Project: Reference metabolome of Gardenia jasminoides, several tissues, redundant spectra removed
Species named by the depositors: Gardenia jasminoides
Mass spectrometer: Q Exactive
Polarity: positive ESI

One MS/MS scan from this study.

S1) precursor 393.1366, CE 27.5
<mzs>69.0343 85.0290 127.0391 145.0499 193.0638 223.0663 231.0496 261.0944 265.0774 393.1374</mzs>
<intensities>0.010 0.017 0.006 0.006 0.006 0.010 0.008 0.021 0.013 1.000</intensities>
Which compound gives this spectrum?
Losses from the precursor: C5H8O4 to 261.0944. Low-mass fragments fit 145.0499 C6H9O4+, 127.0391 C6H7O3+, 85.0290 C4H5O2+. Formula: undetermined. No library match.
